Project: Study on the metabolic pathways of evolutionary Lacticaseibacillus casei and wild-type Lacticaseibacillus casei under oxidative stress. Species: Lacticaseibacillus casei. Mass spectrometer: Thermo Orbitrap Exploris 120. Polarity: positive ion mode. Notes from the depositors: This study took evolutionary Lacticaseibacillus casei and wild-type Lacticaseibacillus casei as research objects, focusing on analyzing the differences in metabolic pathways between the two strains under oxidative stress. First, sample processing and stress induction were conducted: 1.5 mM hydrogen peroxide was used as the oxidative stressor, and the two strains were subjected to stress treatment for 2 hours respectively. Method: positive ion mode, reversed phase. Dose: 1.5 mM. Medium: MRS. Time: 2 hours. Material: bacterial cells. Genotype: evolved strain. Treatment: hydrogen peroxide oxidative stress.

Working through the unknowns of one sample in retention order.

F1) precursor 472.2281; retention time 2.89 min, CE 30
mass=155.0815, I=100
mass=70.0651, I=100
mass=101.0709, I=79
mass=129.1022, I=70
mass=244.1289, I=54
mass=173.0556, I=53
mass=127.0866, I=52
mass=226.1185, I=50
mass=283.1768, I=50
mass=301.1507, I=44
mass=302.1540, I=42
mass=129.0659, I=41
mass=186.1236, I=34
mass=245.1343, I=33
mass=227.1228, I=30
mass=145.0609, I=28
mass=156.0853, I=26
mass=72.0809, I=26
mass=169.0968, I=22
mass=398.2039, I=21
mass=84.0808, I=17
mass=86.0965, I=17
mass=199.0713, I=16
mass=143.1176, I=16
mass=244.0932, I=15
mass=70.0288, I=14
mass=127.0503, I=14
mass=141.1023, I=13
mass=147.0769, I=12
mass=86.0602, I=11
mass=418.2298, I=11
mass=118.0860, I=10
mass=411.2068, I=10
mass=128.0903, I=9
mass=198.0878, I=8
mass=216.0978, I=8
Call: Reads as multiply charged ion. Another ion of the same compound would help confirm this. The spectrum may be mixed.

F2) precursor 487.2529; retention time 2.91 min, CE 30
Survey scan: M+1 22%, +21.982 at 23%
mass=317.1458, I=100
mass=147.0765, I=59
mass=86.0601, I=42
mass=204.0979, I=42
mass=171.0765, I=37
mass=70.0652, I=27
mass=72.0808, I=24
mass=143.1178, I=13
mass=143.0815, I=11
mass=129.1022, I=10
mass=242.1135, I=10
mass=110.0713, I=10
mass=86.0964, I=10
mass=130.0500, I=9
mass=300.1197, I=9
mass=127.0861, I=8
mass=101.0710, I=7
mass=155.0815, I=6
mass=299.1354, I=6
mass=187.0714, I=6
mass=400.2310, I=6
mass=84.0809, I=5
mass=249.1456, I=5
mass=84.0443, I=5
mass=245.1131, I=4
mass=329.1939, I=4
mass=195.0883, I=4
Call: Small ions: 171.0765 C7H11N2O3+, 155.0815 C7H11N2O2+, 147.0765 C5H11N2O3+, 143.1178 C7H15N2O+, 143.0815 C6H11N2O2+, 130.0500 C5H8NO3+, 129.1022 C6H13N2O+, 127.0861 C6H11N2O+, 110.0713 C5H8N3+, 101.0710 C4H9N2O+, 86.0964 C5H12N+, 86.0601 C4H8NO+, 84.0809 C5H10N+, 72.0808 C4H10N+, 70.0652 C4H8N+. Often a marker: 70.0652 (proline immonium); isomers are possible.

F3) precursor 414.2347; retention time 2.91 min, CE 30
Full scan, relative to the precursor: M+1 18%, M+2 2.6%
mass=244.1295, I=100, label=C10H18N3O4+
mass=155.0814, I=94, label=C7H11N2O2+
mass=187.1075, I=91, label=C8H15N2O3+
mass=127.0865, I=47, label=C6H11N2O+
mass=414.2347, I=37, label=C18H32N5O6+ precursor
mass=143.1178, I=31, label=C7H15N2O+
mass=70.0651, I=27, label=C4H8N+
mass=244.1651, I=23, label=C11H22N3O3+
mass=353.1818, I=17, label=C16H25N4O5+ (loss of C2H7NO)
mass=171.1127, I=15, label=C8H15N2O2+
mass=301.1870, I=13, label=C13H25N4O4+
mass=72.0808, I=8, label=C4H10N+
mass=226.1189, I=8, label=C10H16N3O3+
mass=227.1024, I=7, label=C10H15N2O4+
mass=226.1552, I=7, label=C11H20N3O2+
mass=171.0764, I=6, label=C7H11N2O3+
mass=129.1022, I=6, label=C6H13N2O+
mass=228.1339, I=5, label=C10H18N3O3+
Call: [M+H]+ of C18H31N5O6; probably CC(N)C(=O)NC(C(=O)NCC(=O)N1CCCC1C(=O)NC(C)C(=O)O)C(C)C or a near isomer. Likely class: Polypeptides.
Ranked candidates for C18H31N5O6 [M+H]+: 72% CC(N)C(=O)NC(C(=O)NCC(=O)N1CCCC1C(=O)NC(C)C(=O)O)C(C)C; 28% none of these
